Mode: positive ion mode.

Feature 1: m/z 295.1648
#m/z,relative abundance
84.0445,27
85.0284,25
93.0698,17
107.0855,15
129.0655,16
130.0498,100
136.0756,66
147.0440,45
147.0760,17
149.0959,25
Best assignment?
Likely formula C15H22N2O4 ([M+H]+, ion C15H23N2O4+). Class: Carboxylic acids and derivatives. Observed at 2.6 min.

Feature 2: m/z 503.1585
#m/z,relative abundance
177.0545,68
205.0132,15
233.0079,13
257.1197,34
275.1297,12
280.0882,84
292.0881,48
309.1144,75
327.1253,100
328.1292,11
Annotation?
Tentative composition C25H28ClN2O7+. Observed at 2.4 min.
Possible structures for C25H27ClN2O7 [M+H]+ (probability): O=C(O)C1OC(Oc2cnc3c(c2)CCc2cc(Cl)ccc2C3=C2CCNCC2)C(O)C(O)C1O (0.19); none of these (0.81)

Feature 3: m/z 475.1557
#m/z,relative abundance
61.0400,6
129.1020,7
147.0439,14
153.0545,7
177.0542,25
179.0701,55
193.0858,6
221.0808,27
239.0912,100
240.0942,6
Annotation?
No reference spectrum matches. Tentative formulas, best first: C19H27N2O12+ 0.64. The first would be C19H26N2O12 as [M+H]+. Small ions: 153.0545 C8H9O3+, 129.1020 C6H13N2O+. Observed at 2.2 min.

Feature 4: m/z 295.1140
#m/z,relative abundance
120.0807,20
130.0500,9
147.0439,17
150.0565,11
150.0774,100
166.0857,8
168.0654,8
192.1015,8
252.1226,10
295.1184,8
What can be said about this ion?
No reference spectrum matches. Tentative formulas, best first: C11H15N6O4+ 0.53. The first would be C11H14N6O4 as [M+H]+. Small ions: 150.0774 C6H8N5+, 130.0500 C5H8NO3+. Observed at 2.4 min.

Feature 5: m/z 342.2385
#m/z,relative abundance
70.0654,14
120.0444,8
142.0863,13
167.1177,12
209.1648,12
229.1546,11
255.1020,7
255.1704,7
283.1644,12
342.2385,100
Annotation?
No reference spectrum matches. Tentative formulas, best first: C17H32N3O4+ 0.40. Mass differences fit C3H9N to 283.1644. Small ions: 167.1177 C9H15N2O+, 142.0863 C7H12NO2+, 70.0654 C4H8N+. Possible markers: 70.0654 (proline immonium). Observed at 1.8 min.

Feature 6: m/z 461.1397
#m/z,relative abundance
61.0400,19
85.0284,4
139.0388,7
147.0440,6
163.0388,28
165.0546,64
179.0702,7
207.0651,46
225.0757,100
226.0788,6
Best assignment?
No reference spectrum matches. Tentative formulas, best first: C18H25N2O12+ 0.86. The first would be C18H24N2O12 as [M+H]+. Small ions: 139.0388 C7H7O3+. Observed at 1.8 min.

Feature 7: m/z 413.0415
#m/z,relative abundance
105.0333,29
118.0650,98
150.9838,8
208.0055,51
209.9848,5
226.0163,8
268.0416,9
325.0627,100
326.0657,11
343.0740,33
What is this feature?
Likely iron adduct ion: FeC18H17N2O6+. Observed at 1.4 min.

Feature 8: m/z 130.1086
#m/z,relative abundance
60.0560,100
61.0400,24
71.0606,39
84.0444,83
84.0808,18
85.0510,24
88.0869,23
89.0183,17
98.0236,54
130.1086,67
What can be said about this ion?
Tentative composition C4H12N5+. The call may need more than this one scan. Observed at 2.3 min.

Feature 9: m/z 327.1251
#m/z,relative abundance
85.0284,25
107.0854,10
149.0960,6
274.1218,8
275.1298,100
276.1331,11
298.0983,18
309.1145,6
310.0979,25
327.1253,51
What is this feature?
Ion formula C19H20ClN2O+; adduct and structure open. Observed at 3.0 min.

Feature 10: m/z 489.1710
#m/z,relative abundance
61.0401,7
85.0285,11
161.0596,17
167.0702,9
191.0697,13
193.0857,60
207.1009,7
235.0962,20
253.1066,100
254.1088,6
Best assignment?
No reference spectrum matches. Tentative formulas, best first: C20H29N2O12+ 0.84. The first would be C20H28N2O12 as [M+H]+. Small ions: 85.0285 C4H5O2+. Observed at 2.6 min.

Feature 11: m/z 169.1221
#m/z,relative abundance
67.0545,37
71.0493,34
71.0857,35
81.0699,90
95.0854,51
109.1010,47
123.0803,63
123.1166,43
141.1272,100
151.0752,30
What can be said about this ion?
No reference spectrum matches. No confident formula. Mass differences fit CO to 141.1272, CH2O2 to 123.1166, C2H6O to 123.0803, C2H4O2 to 109.1010. Small ions: 141.1272 C9H17O+, 123.1166 C9H15+, 123.0803 C8H11O+, 109.1010 C8H13+, 95.0854 C7H11+, 81.0699 C6H9+, 71.0857 C5H11+, 67.0545 C5H7+. Observed at 2.9 min.

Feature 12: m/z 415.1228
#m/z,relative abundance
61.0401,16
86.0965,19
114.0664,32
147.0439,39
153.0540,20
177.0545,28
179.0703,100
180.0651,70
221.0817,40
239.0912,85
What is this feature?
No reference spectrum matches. No confident formula. Mass differences fit C6H8O6 to 239.0912. Small ions: 86.0965 C5H12N+. Possible markers: 86.0965 (leucine or isoleucine immonium). Observed at 1.1 min.

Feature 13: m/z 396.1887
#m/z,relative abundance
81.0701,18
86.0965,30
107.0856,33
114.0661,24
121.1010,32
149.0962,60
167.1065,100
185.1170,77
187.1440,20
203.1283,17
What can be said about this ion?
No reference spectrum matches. No confident formula. Small ions: 149.0962 C10H13O+, 121.1010 C9H13+, 114.0661 C4H8N3O+, 107.0856 C8H11+, 86.0965 C5H12N+, 81.0701 C6H9+. Possible markers: 86.0965 (leucine or isoleucine immonium). Observed at 2.1 min.

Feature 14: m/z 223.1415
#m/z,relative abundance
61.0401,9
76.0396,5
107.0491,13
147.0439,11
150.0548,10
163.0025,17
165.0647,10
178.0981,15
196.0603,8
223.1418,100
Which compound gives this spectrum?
Ion formula C10H20N2NaO2+; adduct and structure open. This ion alone may not settle the call. Observed at 1.2 min.

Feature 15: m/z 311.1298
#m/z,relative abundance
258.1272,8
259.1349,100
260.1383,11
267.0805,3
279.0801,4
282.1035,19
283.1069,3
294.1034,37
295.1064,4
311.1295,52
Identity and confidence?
Likely Desloratadine, Clc1ccc2c(c1)CCc1cccnc1C2=C1CCNCC1 (C19H19ClN2, [M+H]+). Class: Benzazepines. Observed at 3.0 min.
Possible structures for C19H19ClN2 [M+H]+ (probability): Desloratadine, Clc1ccc2c(c1)CCc1cccnc1C2=C1CCNCC1 (0.81); Clc1ccc2c(c1)CCc1ccncc1C2=C1CCNCC1 (0.04); none of these (0.15)

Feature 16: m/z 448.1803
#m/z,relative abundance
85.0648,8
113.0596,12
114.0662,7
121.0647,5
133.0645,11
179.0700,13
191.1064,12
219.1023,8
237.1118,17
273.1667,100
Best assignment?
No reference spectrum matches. No confident formula. Small ions: 121.0647 C8H9O+, 114.0662 C4H8N3O+, 113.0596 C6H9O2+, 85.0648 C5H9O+. Observed at 2.7 min.

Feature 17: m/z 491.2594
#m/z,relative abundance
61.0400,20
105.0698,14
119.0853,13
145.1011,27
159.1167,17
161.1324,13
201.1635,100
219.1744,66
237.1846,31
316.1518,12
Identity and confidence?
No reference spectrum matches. Tentative formulas, best first: C22H39N2O10+ 0.57. Small ions: 161.1324 C12H17+, 159.1167 C12H15+, 145.1011 C11H13+, 119.0853 C9H11+, 105.0698 C8H9+. Observed at 2.8 min.

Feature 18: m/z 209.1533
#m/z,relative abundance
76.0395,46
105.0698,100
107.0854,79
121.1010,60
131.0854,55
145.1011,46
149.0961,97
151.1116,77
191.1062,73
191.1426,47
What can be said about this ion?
Likely formula C13H20O2 ([M+H]+, ion C13H21O2+). Observed at 2.7 min.

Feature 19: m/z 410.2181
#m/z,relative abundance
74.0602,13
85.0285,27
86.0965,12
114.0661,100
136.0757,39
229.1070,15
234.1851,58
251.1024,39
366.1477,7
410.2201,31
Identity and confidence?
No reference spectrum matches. Tentative formulas, best first: C22H28N5O3+ 0.16. Small ions: 136.0757 C8H10NO+, 114.0661 C4H8N3O+, 86.0965 C5H12N+, 85.0285 C4H5O2+, 74.0602 C3H8NO+. Possible markers: 136.0757 (tyrosine immonium). Observed at 2.4 min.

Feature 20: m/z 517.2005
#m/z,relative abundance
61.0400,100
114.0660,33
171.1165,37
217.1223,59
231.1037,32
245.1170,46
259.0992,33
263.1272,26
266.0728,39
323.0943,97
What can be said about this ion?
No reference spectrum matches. No confident formula. Small ions: 171.1165 C13H15+, 114.0660 C4H8N3O+. Observed at 3.0 min.

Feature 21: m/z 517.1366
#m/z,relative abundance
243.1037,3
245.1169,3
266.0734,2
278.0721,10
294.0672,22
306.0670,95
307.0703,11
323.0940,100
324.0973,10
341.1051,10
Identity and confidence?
Tentative composition C25H26ClN2O8+. Observed at 2.6 min.

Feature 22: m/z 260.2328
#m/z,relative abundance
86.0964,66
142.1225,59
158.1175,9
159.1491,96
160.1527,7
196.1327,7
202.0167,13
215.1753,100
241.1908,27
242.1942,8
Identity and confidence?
Likely formula C13H26N2O2 ([M+NH4]+, ion C13H30N3O2+). Observed at 2.1 min.

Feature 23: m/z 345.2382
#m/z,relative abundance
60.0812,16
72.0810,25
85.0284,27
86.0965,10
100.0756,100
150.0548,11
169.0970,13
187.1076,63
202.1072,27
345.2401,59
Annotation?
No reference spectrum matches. Tentative formulas, best first: C17H33N2O5+ 0.67. The first would be C17H32N2O5 as [M+H]+. Small ions: 169.0970 C8H13N2O2+, 100.0756 C5H10NO+, 86.0965 C5H12N+, 85.0284 C4H5O2+, 72.0810 C4H10N+, 60.0812 C3H10N+. Possible markers: 85.0284 (the acylcarnitine marker). Observed at 2.3 min.

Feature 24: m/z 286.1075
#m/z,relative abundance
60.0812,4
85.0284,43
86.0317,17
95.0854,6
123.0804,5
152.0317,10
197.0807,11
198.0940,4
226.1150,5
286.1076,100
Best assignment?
Likely formula C11H21NO4S ([M+Na]+, ion C11H21NNaO4S+). Class: Carboxylic acids and derivatives. This ion alone may not settle the call. Observed at 2.9 min.

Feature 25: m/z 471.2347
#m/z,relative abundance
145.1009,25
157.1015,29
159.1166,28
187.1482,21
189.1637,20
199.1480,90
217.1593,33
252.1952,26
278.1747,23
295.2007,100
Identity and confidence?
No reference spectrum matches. No confident formula. Small ions: 159.1166 C12H15+, 157.1015 C12H13+, 145.1009 C11H13+. Observed at 2.1 min.

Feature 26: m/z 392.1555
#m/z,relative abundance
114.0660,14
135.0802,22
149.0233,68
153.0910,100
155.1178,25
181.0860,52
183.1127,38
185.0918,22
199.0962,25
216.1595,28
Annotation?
Ion formula C16H26NO10+; adduct and structure open. This scan alone may not settle the call. Observed at 2.6 min.

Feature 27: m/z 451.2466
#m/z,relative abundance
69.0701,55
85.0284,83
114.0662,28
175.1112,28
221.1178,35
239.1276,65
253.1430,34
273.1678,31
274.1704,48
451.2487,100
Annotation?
Tentative composition C20H39N2O7S+. This ion alone may not settle the call. Observed at 2.7 min.

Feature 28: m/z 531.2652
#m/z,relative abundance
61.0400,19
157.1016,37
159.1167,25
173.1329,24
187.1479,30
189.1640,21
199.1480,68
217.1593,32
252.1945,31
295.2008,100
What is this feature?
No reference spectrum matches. Tentative formulas, best first: C23H39N4O10+ 0.12. Small ions: 173.1329 C13H17+, 159.1167 C12H15+, 157.1016 C12H13+. Observed at 2.1 min.

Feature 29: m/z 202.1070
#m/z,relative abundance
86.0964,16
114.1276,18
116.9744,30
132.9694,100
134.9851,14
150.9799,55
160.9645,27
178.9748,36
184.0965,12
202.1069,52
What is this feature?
Tentative composition C9H16NO4+. This ion alone may not settle the call. Some main peaks are unassigned, so the spectrum may be mixed. Observed at 2.2 min.

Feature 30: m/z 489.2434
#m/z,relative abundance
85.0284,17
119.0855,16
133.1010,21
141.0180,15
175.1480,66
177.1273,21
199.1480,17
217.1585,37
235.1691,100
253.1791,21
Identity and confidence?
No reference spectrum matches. Tentative formulas, best first: C22H37N2O10+ 0.70. Small ions: 133.1010 C10H13+, 119.0855 C9H11+, 85.0284 C4H5O2+. Observed at 3.0 min.

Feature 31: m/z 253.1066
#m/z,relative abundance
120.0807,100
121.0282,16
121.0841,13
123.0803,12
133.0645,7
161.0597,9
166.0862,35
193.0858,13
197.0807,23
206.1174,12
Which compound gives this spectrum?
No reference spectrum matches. No confident formula. Mass differences fit C2H4O2 to 193.0858. Small ions: 123.0803 C8H11O+, 120.0807 C8H10N+. Possible markers: 120.0807 (phenylalanine immonium). Observed at 2.6 min.

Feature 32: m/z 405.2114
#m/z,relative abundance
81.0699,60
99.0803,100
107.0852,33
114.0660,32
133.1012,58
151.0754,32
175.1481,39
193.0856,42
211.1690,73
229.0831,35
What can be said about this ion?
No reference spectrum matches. No confident formula. Small ions: 133.1012 C10H13+, 114.0660 C4H8N3O+, 107.0852 C8H11+, 99.0803 C6H11O+, 81.0699 C6H9+. Observed at 2.9 min.

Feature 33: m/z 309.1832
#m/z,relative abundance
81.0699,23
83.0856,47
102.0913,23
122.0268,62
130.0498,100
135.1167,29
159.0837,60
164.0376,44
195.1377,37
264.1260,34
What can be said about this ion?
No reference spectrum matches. Tentative formulas, best first: C13H29N2O4S+ 0.73. The first would be C13H28N2O4S as [M+H]+. Mass differences fit C2H7N to 264.1260. Small ions: 135.1167 C10H15+, 102.0913 C5H12NO+, 83.0856 C6H11+, 81.0699 C6H9+. Observed at 2.9 min.

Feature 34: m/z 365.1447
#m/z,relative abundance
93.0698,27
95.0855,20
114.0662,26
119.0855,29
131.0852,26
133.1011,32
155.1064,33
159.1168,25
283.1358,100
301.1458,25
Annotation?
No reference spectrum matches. No confident formula. Small ions: 159.1168 C12H15+, 155.1064 C9H15O2+, 133.1011 C10H13+, 131.0852 C10H11+, 119.0855 C9H11+, 114.0662 C4H8N3O+, 95.0855 C7H11+, 93.0698 C7H9+. Observed at 2.8 min.

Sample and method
Organism or sample type: Homo sapiens
Mass spectrometer: Q Exactive
Clinical group: no diabetes, overweight
Material: urine
Method: C18 RP-UHPLC, positive mode, Q Exactive
Data set: IIN - Seed Urine Data
Tags: Urine, Diabetes, Human
